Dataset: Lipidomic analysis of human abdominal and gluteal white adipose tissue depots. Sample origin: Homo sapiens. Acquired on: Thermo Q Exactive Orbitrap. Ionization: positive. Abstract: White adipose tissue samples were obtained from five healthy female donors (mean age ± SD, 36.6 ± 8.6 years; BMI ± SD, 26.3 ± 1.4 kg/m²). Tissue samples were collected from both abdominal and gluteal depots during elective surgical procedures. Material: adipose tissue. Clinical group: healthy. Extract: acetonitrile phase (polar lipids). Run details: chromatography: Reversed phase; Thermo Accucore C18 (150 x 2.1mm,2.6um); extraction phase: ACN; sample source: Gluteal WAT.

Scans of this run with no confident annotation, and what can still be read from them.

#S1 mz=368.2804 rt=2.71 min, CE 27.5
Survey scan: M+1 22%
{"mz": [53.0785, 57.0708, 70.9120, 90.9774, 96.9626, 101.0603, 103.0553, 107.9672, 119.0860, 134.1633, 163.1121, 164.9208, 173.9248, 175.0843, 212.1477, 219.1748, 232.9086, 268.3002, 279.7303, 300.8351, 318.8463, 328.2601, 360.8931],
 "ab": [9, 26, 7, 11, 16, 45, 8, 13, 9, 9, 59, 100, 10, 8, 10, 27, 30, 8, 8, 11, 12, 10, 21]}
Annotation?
Ion C21H38NO4+, likely [M+NH4]+ of C21H34O4; structure open. Some main peaks are unassigned, so the spectrum may be mixed.

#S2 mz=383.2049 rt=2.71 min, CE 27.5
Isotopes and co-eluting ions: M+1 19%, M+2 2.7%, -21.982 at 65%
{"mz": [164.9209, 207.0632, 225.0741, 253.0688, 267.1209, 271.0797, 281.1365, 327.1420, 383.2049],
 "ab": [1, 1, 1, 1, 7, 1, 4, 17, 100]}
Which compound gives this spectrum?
Likely Tributyl citrate, CCCCOC(=O)CC(O)(CC(=O)OCCCC)C(=O)OCCCC (C18H32O7, [M+Na]+). Class: Carboxylic acids and derivatives. Confidence 0.88.
Chance of each structure for C18H32O7 [M+Na]+: 0.88 Tributyl citrate, CCCCOC(=O)CC(O)(CC(=O)OCCCC)C(=O)OCCCC; 0.06 tris(2-methylpropyl) 2-hydroxypropane-1,2,3-tricarboxylate, CC(C)COC(=O)CC(O)(CC(=O)OCC(C)C)C(=O)OCC(C)C; 0.06 not listed

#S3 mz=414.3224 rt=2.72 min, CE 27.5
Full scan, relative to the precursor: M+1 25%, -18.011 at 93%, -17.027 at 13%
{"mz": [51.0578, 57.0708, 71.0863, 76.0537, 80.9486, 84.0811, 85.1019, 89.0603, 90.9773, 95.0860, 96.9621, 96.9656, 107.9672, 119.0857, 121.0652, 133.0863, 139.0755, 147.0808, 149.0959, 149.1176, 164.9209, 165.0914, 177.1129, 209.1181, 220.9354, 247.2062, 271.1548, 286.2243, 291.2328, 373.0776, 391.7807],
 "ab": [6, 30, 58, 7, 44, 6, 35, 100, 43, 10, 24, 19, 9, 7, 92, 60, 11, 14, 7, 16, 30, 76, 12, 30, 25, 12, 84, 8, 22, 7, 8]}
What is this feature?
Tentatively nonoxynol 4, CCCCCCCCCc1ccc(OCCOCCOCCOCCO)cc1 or a related isomer (C23H40O5, [M+NH4]+). Confidence 0.50.
Chance of each structure for C23H40O5 [M+NH4]+: 0.30 CCCCCCC(C)(C)c1ccc(OCCOCCOCCOCCO)cc1; 0.19 nonoxynol 4, CCCCCCCCCc1ccc(OCCOCCOCCOCCO)cc1; 0.51 not listed

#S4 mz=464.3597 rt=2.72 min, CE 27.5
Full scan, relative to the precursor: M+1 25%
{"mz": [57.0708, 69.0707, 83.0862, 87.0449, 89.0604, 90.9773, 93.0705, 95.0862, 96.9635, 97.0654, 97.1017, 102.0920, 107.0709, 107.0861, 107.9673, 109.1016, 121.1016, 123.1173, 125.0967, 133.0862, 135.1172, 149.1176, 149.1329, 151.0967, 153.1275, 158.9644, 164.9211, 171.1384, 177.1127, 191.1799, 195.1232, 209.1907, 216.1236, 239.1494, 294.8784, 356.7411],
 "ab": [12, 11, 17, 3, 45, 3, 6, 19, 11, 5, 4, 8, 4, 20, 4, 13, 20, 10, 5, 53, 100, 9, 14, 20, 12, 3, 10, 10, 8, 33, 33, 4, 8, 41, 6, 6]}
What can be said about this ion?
Tentative composition C24H50NO7+. This spectrum alone may not be enough to confirm it. Confidence 0.81.
Chance of each structure for C24H46O7 [M+NH4]+: 0.48 Tetraethylene glycol di(2-ethylhexanoate), CCCCC(CC)C(=O)OCCOCCOCCOCCOC(=O)C(CC)CCCC; 0.03 2-[2-[2-(2-octanoyloxyethoxy)ethoxy]ethoxy]ethyl octanoate, CCCCCCCC(=O)OCCOCCOCCOCCOC(=O)CCCCCCC; 0.49 not listed

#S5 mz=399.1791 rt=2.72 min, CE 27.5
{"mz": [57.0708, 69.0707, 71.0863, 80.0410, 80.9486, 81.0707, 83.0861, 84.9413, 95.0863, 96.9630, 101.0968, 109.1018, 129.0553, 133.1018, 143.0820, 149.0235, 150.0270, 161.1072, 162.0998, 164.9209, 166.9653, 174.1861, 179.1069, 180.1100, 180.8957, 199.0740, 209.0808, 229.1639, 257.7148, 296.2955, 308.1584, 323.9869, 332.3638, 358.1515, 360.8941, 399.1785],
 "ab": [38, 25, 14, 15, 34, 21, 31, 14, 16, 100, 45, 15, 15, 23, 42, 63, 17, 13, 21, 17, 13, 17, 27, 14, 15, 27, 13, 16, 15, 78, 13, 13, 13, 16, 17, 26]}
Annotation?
Composition C18H32KO7+; not identified further. Another ion of the same compound would help confirm this. Some main peaks are unassigned, so the spectrum may be mixed. The spectrum may be mixed.

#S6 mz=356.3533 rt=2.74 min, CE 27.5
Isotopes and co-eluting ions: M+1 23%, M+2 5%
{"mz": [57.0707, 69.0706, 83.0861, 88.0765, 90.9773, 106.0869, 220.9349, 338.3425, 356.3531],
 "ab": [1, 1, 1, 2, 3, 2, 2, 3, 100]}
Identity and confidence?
Tentative composition C22H46NO2+. Confidence 0.82.

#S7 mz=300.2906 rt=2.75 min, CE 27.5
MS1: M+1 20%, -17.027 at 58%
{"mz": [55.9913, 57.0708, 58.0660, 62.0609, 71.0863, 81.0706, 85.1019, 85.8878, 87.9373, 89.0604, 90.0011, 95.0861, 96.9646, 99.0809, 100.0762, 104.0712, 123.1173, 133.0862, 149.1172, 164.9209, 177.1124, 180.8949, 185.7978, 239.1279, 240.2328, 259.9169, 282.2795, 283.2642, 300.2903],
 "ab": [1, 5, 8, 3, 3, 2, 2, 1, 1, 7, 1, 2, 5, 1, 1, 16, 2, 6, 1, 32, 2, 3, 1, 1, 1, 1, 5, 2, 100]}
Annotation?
Composition C18H38NO2+; not identified further.

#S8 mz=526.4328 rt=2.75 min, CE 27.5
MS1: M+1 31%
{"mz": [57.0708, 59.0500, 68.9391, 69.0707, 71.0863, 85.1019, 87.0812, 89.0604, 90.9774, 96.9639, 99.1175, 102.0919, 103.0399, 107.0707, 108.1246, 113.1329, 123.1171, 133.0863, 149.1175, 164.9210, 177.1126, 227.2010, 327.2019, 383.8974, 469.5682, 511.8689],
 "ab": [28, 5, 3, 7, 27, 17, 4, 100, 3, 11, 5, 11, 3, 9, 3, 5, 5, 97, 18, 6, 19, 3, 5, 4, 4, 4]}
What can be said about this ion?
Tentatively CCCCCCCCCCCCCOCCOCCOCCOCCOCCOCCOCCO or a related isomer (C27H56O8, [M+NH4]+). Class: Organooxygen compounds. Confidence 0.67.
Chance of each structure for C27H56O8 [M+NH4]+: 0.67 CCCCCCCCCCCCCOCCOCCOCCOCCOCCOCCOCCO; 0.04 CC(C)CCCCCCCCCCOCCOCCOCCOCCOCCOCCOCCO; 0.29 not listed

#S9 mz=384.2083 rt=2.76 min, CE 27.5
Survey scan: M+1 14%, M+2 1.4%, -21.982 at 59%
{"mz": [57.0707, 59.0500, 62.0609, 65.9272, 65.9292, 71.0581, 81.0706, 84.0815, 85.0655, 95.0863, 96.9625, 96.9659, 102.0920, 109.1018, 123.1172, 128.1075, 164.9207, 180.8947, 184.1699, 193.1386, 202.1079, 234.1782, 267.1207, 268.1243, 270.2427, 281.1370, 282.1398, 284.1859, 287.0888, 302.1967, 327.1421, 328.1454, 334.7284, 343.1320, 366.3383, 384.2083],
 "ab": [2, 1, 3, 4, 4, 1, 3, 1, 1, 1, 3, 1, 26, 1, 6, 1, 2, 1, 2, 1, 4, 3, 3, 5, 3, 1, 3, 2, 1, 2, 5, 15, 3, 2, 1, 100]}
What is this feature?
Composition C18H32NaO7+; not identified further. What was isolated is the M+1 isotope of that ion.

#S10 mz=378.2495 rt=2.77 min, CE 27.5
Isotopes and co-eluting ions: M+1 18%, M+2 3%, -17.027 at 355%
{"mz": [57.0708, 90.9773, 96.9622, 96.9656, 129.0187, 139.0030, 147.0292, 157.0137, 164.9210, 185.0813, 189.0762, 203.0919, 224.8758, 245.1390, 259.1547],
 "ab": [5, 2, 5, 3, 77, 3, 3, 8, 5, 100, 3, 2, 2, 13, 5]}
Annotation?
Likely Tributyl citrate, CCCCOC(=O)CC(O)(CC(=O)OCCCC)C(=O)OCCCC (C18H32O7, [M+NH4]+). Class: Carboxylic acids and derivatives. Confidence 0.72.
Chance of each structure for C18H32O7 [M+NH4]+: 0.72 Tributyl citrate, CCCCOC(=O)CC(O)(CC(=O)OCCCC)C(=O)OCCCC; 0.05 tris(2-methylpropyl) 2-hydroxypropane-1,2,3-tricarboxylate, CC(C)COC(=O)CC(O)(CC(=O)OCC(C)C)C(=O)OCC(C)C; 0.03 dibutyl 2-(1-butylperoxyethenyl)-2-hydroxybutanedioate, C=C(OOCCCC)C(O)(CC(=O)OCCCC)C(=O)OCCCC; 0.20 not listed

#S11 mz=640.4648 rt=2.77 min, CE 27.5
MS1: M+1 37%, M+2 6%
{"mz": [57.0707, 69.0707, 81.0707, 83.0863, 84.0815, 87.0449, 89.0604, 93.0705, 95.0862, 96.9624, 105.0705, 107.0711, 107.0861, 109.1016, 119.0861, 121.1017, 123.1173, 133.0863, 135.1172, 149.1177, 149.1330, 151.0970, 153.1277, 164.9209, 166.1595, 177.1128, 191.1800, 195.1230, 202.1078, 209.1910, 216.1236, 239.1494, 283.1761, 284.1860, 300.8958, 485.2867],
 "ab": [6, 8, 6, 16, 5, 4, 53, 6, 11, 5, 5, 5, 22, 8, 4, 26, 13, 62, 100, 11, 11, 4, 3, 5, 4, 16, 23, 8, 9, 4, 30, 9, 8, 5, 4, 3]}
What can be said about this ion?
Tentative composition C32H66NO11+. This spectrum alone may not be enough to confirm it. Confidence 0.79.

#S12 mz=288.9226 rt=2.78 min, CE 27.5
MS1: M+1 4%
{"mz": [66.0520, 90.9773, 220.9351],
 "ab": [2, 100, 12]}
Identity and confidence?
Likely inorganic or metal-containing ion. Confidence 0.65.

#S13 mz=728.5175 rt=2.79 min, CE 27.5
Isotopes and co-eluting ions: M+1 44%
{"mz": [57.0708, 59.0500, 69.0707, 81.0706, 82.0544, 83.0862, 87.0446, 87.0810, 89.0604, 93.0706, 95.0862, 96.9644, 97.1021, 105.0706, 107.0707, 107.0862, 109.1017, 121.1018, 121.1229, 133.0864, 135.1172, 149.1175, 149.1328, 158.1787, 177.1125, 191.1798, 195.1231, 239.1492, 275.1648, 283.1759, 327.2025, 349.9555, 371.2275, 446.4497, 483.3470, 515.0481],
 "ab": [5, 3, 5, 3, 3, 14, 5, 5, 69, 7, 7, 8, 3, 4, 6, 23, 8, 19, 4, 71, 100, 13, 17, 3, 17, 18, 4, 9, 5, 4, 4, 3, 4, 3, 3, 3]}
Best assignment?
Tentative composition C36H74NO13+. This spectrum alone may not be enough to confirm it. Confidence 0.81.
Chance of each structure for C36H70O13 [M+NH4]+: 0.12 CCCCCCCCCC(=O)OCCOCCOCCOCCOCCOCCOCCOCCOCCOCCOC(=O)CCCCC; 0.08 CCCCC(CC)C(=O)OCCOCCOCCOCCOCCOCCOCCOCCOCCOCCOC(=O)C(CC)CCCC; 0.04 CCCCCCCC(=O)OCCOCCOCCOCCOCCOCCOCCOCCOCCOCCOC(=O)C(CC)CCCC; 0.76 not listed

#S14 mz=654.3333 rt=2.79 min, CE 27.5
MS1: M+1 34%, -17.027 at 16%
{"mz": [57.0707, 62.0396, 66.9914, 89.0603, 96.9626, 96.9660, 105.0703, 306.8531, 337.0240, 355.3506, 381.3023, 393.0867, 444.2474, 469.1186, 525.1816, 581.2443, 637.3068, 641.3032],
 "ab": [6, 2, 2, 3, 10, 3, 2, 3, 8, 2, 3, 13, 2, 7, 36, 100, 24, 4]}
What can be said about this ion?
Tentative composition C33H54NO8P2+. Confidence 0.58.
Chance of each structure for C33H50O8P2 [M+NH4]+: 0.28 CC(C)(C)c1ccc(OP2(=O)OCC3(CO2)COP(=O)(Oc2ccc(C(C)(C)C)cc2C(C)(C)C)OC3)c(C(C)(C)C)c1; 0.72 not listed

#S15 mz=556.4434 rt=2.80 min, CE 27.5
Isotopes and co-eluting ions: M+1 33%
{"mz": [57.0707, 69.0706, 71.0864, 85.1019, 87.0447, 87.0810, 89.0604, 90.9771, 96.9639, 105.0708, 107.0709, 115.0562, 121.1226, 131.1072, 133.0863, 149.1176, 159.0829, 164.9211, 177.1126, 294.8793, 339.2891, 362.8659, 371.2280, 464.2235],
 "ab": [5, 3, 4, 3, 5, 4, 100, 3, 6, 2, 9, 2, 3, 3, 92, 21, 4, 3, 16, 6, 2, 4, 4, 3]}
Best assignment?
Tentatively Octaethylene glycol monododecyl ether, CCCCCCCCCCCCOCCOCCOCCOCCOCCOCCOCCOCCO or a related isomer (C28H58O9, [M+NH4]+). Class: Organooxygen compounds. Confidence 0.68.
Chance of each structure for C28H58O9 [M+NH4]+: 0.68 Octaethylene glycol monododecyl ether, CCCCCCCCCCCCOCCOCCOCCOCCOCCOCCOCCOCCO; 0.32 not listed

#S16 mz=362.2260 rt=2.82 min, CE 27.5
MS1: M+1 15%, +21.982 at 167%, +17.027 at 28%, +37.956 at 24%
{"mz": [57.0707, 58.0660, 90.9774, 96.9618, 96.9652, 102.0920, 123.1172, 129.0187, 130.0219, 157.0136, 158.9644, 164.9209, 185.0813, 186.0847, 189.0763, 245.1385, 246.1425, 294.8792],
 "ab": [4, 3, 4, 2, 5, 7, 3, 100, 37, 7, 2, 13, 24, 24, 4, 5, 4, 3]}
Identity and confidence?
Likely Tributyl citrate, CCCCOC(=O)CC(O)(CC(=O)OCCCC)C(=O)OCCCC (C18H32O7, [M+H]+). Class: Carboxylic acids and derivatives. What was isolated is the M+1 isotope of that ion. Confidence 0.77.
